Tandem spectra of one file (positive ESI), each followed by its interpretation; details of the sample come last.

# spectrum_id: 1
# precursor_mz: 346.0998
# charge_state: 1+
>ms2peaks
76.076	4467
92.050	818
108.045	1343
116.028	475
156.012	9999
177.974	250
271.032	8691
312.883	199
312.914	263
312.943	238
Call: Low-mass fragments fit 108.045 C6H6NO+, 92.050 C6H6N+, 76.076 C3H10NO+. tR 3.2 min.

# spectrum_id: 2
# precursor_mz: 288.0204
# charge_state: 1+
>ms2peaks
92.050	1445 (C6H6N+ loss of C4H5ClN2O3S)
93.053	1535
108.045	3447 (C6H6NO+ loss of C4H5ClN2O2S)
109.048	3823
110.060	396
156.012	8183 (C6H6NO2S+ loss of C4H5ClN2O)
157.015	9999
158.007	1093
159.010	1266 (C4H5N3O2S+•)
288.021	4111 (precursor)
Call: The ion is C10H11ClN3O3S+. tR 3.7 min.

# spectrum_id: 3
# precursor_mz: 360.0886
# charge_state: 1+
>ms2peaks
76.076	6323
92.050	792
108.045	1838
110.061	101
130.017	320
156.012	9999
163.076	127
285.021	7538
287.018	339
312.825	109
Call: Low-mass fragments fit 108.045 C6H6NO+, 92.050 C6H6N+, 76.076 C3H10NO+. Ranked ion formulas (unconfirmed): C16H19NNaO5S+ (88% of fragment height). tR 3.7 min.

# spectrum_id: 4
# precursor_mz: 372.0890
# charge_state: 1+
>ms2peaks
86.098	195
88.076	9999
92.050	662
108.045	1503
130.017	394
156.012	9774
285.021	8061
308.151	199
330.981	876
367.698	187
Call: Low-mass fragments fit 92.050 C6H6N+, 88.076 C4H10NO+. Ranked ion formulas (unconfirmed): C11H22N3O7S2+ (78% of fragment height). tR 3.7 min.

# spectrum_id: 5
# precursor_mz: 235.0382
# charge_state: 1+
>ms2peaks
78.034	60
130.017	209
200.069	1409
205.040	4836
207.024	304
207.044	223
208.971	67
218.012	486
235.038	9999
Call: Tentative composition C10H8ClN4O+. tR 3.7 min.

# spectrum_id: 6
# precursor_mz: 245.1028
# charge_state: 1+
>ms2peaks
82.980	187
105.942	205
173.059	3747 (C9H7N3O+•)
173.081	242
198.148	187
201.078	331 (C10H9N4O+ loss of C2H4O)
230.080	2097 (C11H10N4O2+•)
245.104	9999 (precursor)
Call: Likely formula C12H12N4O2 ([M+H]+, ion C12H13N4O2+). tR 4.6 min.

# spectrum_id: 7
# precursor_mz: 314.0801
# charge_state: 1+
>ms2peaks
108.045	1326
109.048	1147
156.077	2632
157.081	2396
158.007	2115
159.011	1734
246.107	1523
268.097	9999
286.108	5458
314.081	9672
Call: Low-mass fragments fit 156.077 C6H10N3O2+, 108.045 C6H6NO+. tR 4.6 min.

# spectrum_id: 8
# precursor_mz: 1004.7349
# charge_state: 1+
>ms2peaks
109.102	1035 (C8H13+)
125.133	972 (C9H17+)
133.102	1553 (C10H13+)
135.117	3401 (C10H15+)
173.133	9999 (C13H17+)
177.164	2376 (C13H21+)
185.133	1163 (C14H17+)
257.227	2710 (C19H29+)
259.242	7778 (C19H31+)
312.666	1821
Call: Tentative composition C65H98NO7+. tR 9.1 min.

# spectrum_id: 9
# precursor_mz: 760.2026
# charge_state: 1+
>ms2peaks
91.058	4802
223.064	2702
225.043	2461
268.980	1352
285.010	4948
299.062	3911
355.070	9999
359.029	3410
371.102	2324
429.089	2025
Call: Likely siloxane background ion. tR 9.9 min.

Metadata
Acquired on: Q Exactive
Preparation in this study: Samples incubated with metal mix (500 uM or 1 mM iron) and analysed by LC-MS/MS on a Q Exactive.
Run details: run type: pooled QC
Data set: 10142020 Fe binding compounds
MassIVE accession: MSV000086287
